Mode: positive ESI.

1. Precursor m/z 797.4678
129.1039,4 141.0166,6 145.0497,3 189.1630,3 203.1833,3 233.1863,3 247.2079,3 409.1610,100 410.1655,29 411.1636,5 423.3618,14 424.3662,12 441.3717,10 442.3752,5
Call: The ion is C42H69O14+. A better scan would help confirm this. Retention time: 328 s.

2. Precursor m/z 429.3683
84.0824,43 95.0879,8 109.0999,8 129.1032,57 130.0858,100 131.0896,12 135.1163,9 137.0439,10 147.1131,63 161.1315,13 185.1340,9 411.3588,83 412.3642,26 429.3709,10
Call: [M+H]+ of C24H48N2O4; a weak lead is 6-amino-2-(12-hydroxyoctadecanoylamino)hexanoic acid, CCCCCCC(O)CCCCCCCCCCC(=O)NC(CCCCN)C(=O)O or something close to it. A better scan would help confirm this. Estimated probability 0.52. Retention time: 328 s.
Peak assignments: 130.0858 = C6H12NO2+ | 135.1163 = C10H15+ | 147.1131 = C6H15N2O2+ | 161.1315 = C12H17+ | 411.3588 = C24H47N2O3+ (loss of H2O) | 429.3709 = precursor
Ranked candidates for C24H48N2O4 [M+H]+: 6-amino-2-(12-hydroxyoctadecanoylamino)hexanoic acid, CCCCCCC(O)CCCCCCCCCCC(=O)NC(CCCCN)C(=O)O: 23% | CCCCCCC(O)CCCCCCCCCCC(=O)NCCCCC(N)C(=O)O (in silico): 3% | other: 74%

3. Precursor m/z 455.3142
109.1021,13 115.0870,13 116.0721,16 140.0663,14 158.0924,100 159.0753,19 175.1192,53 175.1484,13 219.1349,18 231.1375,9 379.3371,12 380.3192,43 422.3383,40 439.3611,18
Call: Ion formula probably C29H43O4+. A better scan would help confirm this. Much of the strong signal is not assigned to this ion. Retention time: 332 s.

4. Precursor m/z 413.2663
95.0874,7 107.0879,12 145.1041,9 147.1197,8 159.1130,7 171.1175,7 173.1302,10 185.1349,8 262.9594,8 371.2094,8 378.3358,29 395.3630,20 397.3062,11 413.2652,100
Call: Ion formula probably C24H38NaO4+. A better scan would help confirm this. Retention time: 340 s.

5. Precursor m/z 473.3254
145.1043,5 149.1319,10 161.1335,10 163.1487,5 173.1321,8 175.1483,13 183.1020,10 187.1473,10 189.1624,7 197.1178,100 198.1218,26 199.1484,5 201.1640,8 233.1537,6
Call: C29H45O5+; most likely C29H44O5 as [M+H]+. No structure assigned. A better scan would help confirm this. Estimated probability 0.84. Retention time: 342 s.
Peak assignments: 149.1319 = C11H17+ | 163.1487 = C12H19+ | 173.1321 = C13H17+ | 175.1483 = C13H19+ | 183.1020 = C10H15O3+ | 187.1473 = C14H19+ | 189.1624 = C14H21+ | 197.1178 = C11H17O3+ | 199.1484 = C15H19+ | 201.1640 = C15H21+ | 233.1537 = C15H21O2+

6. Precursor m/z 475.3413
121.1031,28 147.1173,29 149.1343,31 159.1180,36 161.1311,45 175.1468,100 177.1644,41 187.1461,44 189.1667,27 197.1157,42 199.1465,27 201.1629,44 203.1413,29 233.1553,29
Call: C29H47O5+; most likely C29H46O5 as [M+H]+. No structure assigned. Estimated probability 0.88. Retention time: 343 s.
Peak assignments: 147.1173 = C11H15+ | 175.1468 = C13H19+ | 177.1644 = C13H21+ | 197.1157 = C11H17O3+ | 201.1629 = C15H21+

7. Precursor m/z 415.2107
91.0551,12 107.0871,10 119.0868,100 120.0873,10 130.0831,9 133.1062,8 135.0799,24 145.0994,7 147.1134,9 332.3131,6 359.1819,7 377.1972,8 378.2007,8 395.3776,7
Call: The ion is C24H31O6+. A better scan would help confirm this. Retention time: 345 s.

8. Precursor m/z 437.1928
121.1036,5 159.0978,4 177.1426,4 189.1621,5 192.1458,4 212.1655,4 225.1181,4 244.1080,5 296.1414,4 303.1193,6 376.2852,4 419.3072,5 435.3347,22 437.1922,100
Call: Ion formula probably C24H30NaO6+. A better scan would help confirm this. Retention time: 345 s.

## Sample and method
Sample origin: Mus musculus
Instrument: impact
Health: healthy
Extract: methanol-water (1:1)
Material: caecum tissue
Method: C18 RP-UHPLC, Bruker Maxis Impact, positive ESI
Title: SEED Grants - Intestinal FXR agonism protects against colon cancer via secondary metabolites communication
Tags: SEED Grants, Mouse, GNPS, Metabolomics
MassIVE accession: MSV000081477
